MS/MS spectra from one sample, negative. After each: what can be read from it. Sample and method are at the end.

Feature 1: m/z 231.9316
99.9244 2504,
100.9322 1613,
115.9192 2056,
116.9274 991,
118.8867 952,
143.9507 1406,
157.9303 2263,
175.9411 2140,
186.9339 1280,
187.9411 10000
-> Likely inorganic or metal-containing ion. (p = 0.80). Retention time: 9.9 min. Collision energy 21.5.

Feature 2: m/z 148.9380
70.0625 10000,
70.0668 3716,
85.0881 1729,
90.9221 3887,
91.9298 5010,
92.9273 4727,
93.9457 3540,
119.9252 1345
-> Likely inorganic or metal-containing ion. (p = 0.80) The spectrum may be mixed. Retention time: 9.9 min. Collision energy 21.5.

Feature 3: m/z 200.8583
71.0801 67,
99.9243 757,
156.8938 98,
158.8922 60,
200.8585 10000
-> Likely inorganic or metal-containing ion. (p = 0.80). Retention time: 9.8 min. Collision energy 21.5.

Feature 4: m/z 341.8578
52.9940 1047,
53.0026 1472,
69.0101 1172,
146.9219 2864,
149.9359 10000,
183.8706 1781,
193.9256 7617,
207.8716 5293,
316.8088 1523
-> Likely inorganic or metal-containing ion. (p = 0.80). Retention time: 9.9 min. Collision energy 21.5.

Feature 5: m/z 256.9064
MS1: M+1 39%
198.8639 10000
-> Likely inorganic or metal-containing ion. A better scan would help confirm this. (p = 0.78). Retention time: 9.8 min. Collision energy 21.5.

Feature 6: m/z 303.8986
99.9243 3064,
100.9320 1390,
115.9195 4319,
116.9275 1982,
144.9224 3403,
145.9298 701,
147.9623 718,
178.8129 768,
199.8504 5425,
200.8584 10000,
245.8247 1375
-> Likely inorganic or metal-containing ion. (p = 0.80). Retention time: 9.9 min. Collision energy 21.5.

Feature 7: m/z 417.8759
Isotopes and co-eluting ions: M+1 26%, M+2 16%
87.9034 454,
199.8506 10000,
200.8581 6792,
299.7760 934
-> Likely inorganic or metal-containing ion. (p = 0.80). Retention time: 9.8 min. Collision energy 21.5.

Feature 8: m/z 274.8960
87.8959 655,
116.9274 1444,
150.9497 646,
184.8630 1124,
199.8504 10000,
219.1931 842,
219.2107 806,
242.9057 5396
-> Likely inorganic or metal-containing ion. (p = 0.80). Retention time: 9.8 min. Collision energy 21.5.

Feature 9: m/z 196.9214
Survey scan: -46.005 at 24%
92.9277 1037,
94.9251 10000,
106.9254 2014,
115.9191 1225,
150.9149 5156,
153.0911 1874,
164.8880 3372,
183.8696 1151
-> Likely inorganic or metal-containing ion. (p = 0.80). Retention time: 9.8 min. Collision energy 21.5.

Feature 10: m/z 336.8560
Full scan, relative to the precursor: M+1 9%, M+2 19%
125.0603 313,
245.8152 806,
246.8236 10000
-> Likely inorganic or metal-containing ion. (p = 0.80). Retention time: 9.7 min. Collision energy 21.5.

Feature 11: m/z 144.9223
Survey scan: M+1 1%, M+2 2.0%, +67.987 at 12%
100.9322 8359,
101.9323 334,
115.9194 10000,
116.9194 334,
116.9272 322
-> Likely inorganic or metal-containing ion. (p = 0.80). Retention time: 9.8 min. Collision energy 21.5.

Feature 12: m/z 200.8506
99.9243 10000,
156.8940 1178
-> Likely inorganic or metal-containing ion. A better scan would help confirm this. (p = 0.78) The spectrum may be mixed. Retention time: 9.8 min. Collision energy 21.5.

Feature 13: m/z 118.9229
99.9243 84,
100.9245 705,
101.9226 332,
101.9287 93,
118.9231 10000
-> Likely inorganic or metal-containing ion. (p = 0.80). Retention time: 9.9 min. Collision energy 21.5.

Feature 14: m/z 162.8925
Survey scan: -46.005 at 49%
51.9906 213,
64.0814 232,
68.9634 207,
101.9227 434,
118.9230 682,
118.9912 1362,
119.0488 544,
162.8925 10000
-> Likely inorganic or metal-containing ion. A better scan would help confirm this. (p = 0.78). Retention time: 9.8 min. Collision energy 21.5.

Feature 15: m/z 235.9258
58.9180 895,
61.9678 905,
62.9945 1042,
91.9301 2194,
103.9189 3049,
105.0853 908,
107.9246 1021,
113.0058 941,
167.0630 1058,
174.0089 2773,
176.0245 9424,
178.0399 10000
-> Likely inorganic or metal-containing ion. A better scan would help confirm this. (p = 0.78) The spectrum may be mixed. Retention time: 9.8 min. Collision energy 21.5.

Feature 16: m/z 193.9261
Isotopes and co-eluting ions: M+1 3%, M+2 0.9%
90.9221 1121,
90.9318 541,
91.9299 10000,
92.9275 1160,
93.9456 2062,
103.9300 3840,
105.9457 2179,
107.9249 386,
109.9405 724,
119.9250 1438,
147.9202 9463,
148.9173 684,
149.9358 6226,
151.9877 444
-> Likely inorganic or metal-containing ion. (p = 0.80). Retention time: 9.8 min. Collision energy 21.5.

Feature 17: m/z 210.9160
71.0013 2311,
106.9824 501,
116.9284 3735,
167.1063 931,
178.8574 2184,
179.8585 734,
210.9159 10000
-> Likely inorganic or metal-containing ion. (p = 0.80). Retention time: 9.8 min. Collision energy 21.5.

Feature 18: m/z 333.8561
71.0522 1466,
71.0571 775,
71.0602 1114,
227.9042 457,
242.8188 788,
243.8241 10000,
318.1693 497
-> Likely inorganic or metal-containing ion. (p = 0.80). Retention time: 9.9 min. Collision energy 21.5.

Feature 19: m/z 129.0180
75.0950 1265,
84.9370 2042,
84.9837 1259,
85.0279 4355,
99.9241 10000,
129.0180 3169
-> Likely inorganic or metal-containing ion. (p = 0.80) The spectrum may be mixed. Retention time: 9.9 min. Collision energy 21.5.

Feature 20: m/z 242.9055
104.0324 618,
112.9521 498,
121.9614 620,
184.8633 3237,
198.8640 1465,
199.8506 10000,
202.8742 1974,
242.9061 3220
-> Likely inorganic or metal-containing ion. (p = 0.80). Retention time: 9.8 min. Collision energy 21.5.

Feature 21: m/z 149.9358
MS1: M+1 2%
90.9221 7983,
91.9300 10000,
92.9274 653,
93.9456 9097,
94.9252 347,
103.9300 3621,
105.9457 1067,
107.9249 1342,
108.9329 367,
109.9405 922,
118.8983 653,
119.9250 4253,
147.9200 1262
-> Likely inorganic or metal-containing ion. (p = 0.80). Retention time: 9.8 min. Collision energy 21.5.

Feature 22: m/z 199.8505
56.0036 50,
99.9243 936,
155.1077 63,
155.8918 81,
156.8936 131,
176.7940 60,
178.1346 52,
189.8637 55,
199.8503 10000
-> Likely inorganic or metal-containing ion. (p = 0.80). Retention time: 9.8 min. Collision energy 21.5.

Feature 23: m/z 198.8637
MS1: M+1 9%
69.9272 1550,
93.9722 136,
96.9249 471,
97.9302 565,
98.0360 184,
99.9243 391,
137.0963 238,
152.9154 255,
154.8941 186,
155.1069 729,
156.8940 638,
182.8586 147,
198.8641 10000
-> Likely inorganic or metal-containing ion. (p = 0.80). Retention time: 9.9 min. Collision energy 21.5.

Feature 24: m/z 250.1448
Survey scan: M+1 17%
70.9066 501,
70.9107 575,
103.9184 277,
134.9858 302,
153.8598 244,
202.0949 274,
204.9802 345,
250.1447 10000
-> Likely inorganic or metal-containing ion. A better scan would help confirm this. (p = 0.78). Retention time: 9.9 min. Collision energy 21.5.

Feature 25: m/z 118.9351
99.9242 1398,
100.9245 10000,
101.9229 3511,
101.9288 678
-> Likely inorganic or metal-containing ion. (p = 0.80) The spectrum may be mixed. Retention time: 9.8 min. Collision energy 21.5.

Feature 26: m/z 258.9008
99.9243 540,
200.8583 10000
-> Likely inorganic or metal-containing ion. A better scan would help confirm this. (p = 0.78). Retention time: 9.9 min. Collision energy 21.5.

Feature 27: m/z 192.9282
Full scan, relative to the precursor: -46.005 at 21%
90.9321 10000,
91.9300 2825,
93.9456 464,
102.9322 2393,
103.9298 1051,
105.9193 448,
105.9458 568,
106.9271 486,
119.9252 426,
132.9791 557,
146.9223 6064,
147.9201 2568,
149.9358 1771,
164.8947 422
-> Likely inorganic or metal-containing ion. (p = 0.80). Retention time: 9.8 min. Collision energy 21.5.

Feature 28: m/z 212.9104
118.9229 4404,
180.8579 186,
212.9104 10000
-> Likely inorganic or metal-containing ion. (p = 0.80). Retention time: 9.8 min. Collision energy 21.5.

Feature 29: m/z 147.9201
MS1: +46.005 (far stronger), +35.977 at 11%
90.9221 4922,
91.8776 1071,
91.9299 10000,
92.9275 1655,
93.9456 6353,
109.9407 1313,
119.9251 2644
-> Likely inorganic or metal-containing ion. (p = 0.80). Retention time: 9.8 min. Collision energy 21.5.

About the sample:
Organism: Solanum lycopersicum
MS platform: Thermo Q Exactive Plus Orbitrap
Method: C30 reversed phase, negative mode
Treatment: control (no waterlogging)
Material: roots
Extract: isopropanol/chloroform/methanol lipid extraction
Strain: Moneymaker
Sample: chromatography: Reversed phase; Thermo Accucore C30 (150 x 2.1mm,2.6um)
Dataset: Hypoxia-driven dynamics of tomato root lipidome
